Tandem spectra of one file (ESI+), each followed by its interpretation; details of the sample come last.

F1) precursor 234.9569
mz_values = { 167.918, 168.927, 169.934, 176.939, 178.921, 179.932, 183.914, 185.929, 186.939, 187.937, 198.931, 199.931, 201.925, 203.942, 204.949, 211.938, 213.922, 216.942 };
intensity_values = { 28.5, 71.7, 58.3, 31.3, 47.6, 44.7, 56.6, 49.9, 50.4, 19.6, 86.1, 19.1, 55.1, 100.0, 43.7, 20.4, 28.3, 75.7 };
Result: Likely inorganic or metal-containing ion. RT = 1 s

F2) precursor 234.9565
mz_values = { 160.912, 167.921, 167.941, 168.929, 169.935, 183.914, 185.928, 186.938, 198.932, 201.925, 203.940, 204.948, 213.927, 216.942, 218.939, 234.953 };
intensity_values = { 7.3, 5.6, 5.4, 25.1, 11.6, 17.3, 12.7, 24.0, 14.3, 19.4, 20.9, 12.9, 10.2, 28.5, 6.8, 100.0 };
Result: Likely inorganic or metal-containing ion. RT = 6 s

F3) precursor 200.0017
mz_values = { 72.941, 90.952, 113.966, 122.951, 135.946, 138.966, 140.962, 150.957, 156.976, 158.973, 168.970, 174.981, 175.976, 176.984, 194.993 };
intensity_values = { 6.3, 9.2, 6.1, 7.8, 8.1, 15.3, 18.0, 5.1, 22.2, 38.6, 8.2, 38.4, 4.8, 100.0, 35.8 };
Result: Likely inorganic or metal-containing ion. RT = 9 s

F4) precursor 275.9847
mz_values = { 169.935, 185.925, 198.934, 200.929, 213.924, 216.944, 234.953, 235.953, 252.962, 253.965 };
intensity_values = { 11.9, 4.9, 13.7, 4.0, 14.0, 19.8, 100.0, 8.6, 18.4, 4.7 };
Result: Likely inorganic or metal-containing ion. RT = 10 s

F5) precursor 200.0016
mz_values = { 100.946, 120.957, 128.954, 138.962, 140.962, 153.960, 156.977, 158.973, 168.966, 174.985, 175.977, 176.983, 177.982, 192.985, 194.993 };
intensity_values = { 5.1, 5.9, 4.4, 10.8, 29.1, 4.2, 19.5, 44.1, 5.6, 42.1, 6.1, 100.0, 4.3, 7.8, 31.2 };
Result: Likely inorganic or metal-containing ion. RT = 11 s

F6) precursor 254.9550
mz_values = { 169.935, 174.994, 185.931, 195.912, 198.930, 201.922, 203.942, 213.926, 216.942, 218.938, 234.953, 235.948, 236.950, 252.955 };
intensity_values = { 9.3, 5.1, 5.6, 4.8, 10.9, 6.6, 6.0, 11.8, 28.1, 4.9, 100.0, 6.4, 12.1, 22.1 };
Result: Likely inorganic or metal-containing ion. RT = 12 s

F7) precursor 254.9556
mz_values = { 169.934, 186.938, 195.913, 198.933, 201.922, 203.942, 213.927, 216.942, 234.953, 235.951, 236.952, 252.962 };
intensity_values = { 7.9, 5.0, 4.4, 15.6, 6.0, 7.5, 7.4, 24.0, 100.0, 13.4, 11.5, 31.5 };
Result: Likely inorganic or metal-containing ion. RT = 13 s

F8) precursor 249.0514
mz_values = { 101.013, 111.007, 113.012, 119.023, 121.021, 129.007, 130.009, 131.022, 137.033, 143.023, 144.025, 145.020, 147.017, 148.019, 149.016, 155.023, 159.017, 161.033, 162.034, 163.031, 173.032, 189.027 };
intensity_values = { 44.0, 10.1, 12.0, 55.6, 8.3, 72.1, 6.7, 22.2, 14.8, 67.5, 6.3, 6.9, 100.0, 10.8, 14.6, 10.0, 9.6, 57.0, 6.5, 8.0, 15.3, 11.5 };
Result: Reads as calcium adduct ion (CaC11H14N2Cl+). RT = 20 s

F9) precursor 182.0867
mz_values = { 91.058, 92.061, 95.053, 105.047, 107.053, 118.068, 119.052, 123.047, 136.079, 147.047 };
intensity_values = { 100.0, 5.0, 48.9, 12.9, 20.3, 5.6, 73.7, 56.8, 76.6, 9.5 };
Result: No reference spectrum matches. Ranked ion formulas (unconfirmed): C6H16NO3S+ 0.52. If right, neutral C6H15NO3S, [M+H]+. If C6H16NO3S+: fragment formulas: 147.047 C6H11O2S+, 136.079 C5H14NOS+, 123.047 C4H11O2S+, 119.052 C5H11OS+, 118.068 C5H12NS+, 107.053 C4H11OS+, 91.058 C4H11S+. RT = 23 s

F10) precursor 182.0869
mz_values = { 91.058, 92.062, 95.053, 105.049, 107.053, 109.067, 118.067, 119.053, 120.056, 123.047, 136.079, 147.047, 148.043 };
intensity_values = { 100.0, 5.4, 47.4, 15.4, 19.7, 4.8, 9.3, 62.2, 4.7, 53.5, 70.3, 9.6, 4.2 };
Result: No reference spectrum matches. Ranked ion formulas (unconfirmed): C6H16NO3S+ 0.46. RT = 24 s

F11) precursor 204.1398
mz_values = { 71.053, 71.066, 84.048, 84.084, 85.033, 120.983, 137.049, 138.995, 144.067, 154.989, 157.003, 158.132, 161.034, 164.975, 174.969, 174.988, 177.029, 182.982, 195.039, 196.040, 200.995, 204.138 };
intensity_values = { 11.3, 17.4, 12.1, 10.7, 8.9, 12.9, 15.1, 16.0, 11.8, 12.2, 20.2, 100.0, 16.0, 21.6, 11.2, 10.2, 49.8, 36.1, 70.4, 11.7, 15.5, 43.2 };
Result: Tentative composition C13H18NO+. The call may need more than this one scan. Much of the strong signal is not assigned to this ion. RT = 27 s

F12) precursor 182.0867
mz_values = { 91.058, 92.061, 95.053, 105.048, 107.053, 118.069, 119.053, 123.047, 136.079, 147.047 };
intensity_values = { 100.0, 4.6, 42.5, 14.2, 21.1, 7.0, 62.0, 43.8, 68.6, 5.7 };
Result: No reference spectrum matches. Ranked ion formulas (unconfirmed): C6H16NO3S+ 0.49. RT = 32 s

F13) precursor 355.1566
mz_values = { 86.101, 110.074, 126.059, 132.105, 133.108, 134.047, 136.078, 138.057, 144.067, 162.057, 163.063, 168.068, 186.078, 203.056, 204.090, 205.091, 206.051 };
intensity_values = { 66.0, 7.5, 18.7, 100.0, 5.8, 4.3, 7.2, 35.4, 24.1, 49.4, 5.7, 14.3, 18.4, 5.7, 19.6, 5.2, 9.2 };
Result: Tentative composition C22H19N4O+. The call may need more than this one scan. Much of the strong signal is not assigned to this ion. RT = 37 s

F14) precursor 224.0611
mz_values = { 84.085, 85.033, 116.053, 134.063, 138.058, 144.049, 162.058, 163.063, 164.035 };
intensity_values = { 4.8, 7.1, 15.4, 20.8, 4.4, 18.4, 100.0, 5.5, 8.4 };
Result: Tentative composition C7H14NO5S+. Another ion of the same compound would help confirm this. RT = 41 s.
Peak formulas, by exact mass: 116.053: C5H10NS+; 134.063: C5H12NOS+; 138.058: C4H12NO2S+; 144.049: C6H10NOS+; 162.058: C6H12NO2S+

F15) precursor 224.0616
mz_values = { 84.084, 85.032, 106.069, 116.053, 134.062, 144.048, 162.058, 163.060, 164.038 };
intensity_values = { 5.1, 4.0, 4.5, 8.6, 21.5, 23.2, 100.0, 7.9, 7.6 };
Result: Tentative composition C7H14NO5S+. Another ion of the same compound would help confirm this. RT = 42 s.
Peak formulas, by exact mass: 106.069: C4H12NS+; 116.053: C5H10NS+; 144.048: C6H10NOS+; 162.058: C6H12NO2S+; 164.038: C5H10NO3S+

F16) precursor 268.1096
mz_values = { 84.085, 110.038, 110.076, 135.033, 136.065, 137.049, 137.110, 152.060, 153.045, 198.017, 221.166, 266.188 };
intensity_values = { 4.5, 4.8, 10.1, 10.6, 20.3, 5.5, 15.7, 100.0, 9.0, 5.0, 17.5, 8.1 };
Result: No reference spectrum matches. Ranked ion formulas (unconfirmed): C15H14N3O2+ 0.60. If right, neutral C15H13N3O2, [M+H]+. RT = 44 s

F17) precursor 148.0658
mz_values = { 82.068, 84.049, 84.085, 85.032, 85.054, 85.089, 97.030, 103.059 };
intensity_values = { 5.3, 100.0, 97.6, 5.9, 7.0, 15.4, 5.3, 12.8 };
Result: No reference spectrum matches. Formula: undetermined. Mass differences fit CH2O2 + H2O to 84.049. RT = 45 s

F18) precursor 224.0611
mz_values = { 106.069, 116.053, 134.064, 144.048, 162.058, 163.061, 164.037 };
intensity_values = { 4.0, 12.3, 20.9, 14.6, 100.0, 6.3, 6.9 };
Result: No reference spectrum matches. Ranked ion formulas (unconfirmed): C7H14NO5S+ 0.29. RT = 55 s

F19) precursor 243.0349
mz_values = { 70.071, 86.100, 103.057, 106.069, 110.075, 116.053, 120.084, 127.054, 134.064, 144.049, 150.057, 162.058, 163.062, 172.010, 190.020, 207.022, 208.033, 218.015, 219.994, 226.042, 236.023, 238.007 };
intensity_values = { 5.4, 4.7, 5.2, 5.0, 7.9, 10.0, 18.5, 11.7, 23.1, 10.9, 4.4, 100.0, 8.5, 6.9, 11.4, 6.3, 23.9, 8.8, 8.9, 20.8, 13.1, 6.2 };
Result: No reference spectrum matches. Ranked ion formulas (unconfirmed): C10H12ClN2OS+ 0.09. RT = 58 s

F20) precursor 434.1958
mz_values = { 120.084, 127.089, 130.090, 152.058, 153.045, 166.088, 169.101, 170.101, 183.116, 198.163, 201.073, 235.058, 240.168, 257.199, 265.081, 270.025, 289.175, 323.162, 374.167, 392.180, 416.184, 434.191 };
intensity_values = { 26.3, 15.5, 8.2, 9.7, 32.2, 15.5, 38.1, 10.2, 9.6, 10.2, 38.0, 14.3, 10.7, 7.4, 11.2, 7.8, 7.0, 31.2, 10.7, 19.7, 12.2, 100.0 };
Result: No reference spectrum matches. Ranked ion formulas (unconfirmed): C22H29FN3O3S+ 0.11. Mass differences fit H2O to 416.184. RT = 67 s

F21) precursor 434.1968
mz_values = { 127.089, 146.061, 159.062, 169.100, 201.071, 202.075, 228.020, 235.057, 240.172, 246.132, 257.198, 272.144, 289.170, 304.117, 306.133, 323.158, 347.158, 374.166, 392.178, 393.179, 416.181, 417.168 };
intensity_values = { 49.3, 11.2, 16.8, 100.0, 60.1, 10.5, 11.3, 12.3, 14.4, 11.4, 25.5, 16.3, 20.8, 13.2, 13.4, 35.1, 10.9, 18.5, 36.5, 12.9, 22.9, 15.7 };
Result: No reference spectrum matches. Formula: undetermined. Mass differences fit C6H10O5 to 272.144. RT = 79 s

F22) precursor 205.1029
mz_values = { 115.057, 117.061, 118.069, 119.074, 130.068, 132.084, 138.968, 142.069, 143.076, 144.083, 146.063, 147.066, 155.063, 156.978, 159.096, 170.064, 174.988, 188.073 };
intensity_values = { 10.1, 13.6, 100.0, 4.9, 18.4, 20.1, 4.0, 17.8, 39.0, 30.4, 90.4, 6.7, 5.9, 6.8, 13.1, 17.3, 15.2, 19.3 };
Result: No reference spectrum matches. Ranked ion formulas (unconfirmed): C8H17N2O2S+ 0.56. If right, neutral C8H16N2O2S, [M+H]+. If C8H17N2O2S+: assigned ions: 170.064 C8H12NOS+, 159.096 C7H15N2S+, 146.063 C6H12NOS+, 142.069 C7H12NS+, 132.084 C6H14NS+, 118.069 C5H12NS+, 115.057 C6H11S+. Mass differences fit CH2O2 to 159.096. RT = 110 s

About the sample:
Sample origin: Mus musculus
Acquired on: impact
Sample metadata: extract: 50% methanol; method: LC-MS C18 positive ESI, maXis Impact; material: feces; health: Chagas disease (infected); infection phase: post; latitude and longitude as deposited: 32.84 N, 117.26 W; treatment: Trypanosoma cruzi infection (CL+Luc); time: day 14 post-infection
Tags: Chagas, fecal, Trypanosoma cruzi
